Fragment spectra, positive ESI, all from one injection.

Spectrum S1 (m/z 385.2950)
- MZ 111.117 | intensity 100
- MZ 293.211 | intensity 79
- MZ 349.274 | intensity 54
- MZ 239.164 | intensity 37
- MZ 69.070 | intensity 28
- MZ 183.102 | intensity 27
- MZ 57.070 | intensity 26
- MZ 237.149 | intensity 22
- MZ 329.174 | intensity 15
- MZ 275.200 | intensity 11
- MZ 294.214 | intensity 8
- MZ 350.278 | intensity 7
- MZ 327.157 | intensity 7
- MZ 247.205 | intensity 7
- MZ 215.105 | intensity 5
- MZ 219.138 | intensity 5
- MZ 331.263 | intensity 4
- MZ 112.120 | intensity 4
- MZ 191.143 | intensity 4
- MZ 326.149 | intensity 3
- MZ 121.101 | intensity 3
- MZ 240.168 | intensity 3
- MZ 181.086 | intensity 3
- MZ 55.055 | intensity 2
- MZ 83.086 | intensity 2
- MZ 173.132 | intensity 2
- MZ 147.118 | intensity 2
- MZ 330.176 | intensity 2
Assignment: Likely formula C22H40O5 ([M+H]+, ion C22H41O5+). RT 4.7 min.
Peak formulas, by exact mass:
- 349.274: C22H37O3+ (loss of 2 H2O)
- 239.164: C14H23O3+
- 183.102: C10H15O3+
- 111.117: C8H15+
- 69.070: C5H9+
- 57.070: C4H9+

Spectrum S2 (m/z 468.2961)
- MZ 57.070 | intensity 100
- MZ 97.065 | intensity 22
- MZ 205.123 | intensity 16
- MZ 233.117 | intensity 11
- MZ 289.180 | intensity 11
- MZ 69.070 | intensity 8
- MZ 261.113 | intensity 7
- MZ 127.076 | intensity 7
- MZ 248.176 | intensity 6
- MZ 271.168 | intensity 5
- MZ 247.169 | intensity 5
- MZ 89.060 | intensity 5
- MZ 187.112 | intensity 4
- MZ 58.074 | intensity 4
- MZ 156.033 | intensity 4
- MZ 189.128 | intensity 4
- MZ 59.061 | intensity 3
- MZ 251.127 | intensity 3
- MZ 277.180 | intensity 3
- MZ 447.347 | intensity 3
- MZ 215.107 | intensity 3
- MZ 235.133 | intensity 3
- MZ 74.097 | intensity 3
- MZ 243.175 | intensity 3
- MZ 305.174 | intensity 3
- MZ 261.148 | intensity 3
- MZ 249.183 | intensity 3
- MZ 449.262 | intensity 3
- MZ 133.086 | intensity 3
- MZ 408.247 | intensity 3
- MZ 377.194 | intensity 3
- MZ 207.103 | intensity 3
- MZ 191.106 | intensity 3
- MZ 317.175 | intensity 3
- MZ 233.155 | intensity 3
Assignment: Likely formula C25H38O7 ([M+NH4]+, ion C25H42NO7+). RT 4.6 min.
Peak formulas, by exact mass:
- 289.180: C18H25O3+
- 247.169: C16H23O2+
- 233.117: C14H17O3+
- 205.123: C13H17O2+
- 187.112: C13H15O+
- 127.076: C7H11O2+
- 97.065: C6H9O+
- 69.070: C5H9+
- 57.070: C4H9+

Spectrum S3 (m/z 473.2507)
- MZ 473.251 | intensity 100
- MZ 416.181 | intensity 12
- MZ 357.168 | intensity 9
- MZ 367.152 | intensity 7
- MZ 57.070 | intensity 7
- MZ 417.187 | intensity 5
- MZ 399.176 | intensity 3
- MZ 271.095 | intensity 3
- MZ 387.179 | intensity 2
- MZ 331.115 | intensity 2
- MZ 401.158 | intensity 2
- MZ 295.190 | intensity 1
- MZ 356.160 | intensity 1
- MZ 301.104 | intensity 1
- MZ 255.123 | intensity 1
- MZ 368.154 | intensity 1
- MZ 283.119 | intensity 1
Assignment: Best ion formula, uncertain: C25H38NaO7+. RT 4.6 min.
Peak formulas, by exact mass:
- 473.251: C25H38NaO7+ (precursor)
- 417.187: C21H30NaO7+ (loss of C4H8)
- 416.181: C21H29NaO7+•
- 401.158: C20H26NaO7+ (loss of C5H12)
- 399.176: C21H28NaO6+ (loss of C4H10O)
- 357.168: C19H26NaO5+
- 331.115: C16H20NaO6+
- 301.104: C15H18NaO5+
- 295.190: C17H27O4+
- 283.119: C14H19O6+
- 271.095: C14H16NaO4+
- 255.123: C13H19O5+
- 57.070: C4H9+

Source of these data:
Source given for the study: environmental samples
Instrument: Q Exactive
Preparation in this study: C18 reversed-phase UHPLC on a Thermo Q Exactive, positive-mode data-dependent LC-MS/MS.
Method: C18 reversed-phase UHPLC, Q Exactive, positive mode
Data set: EMP 500 Metabolomics
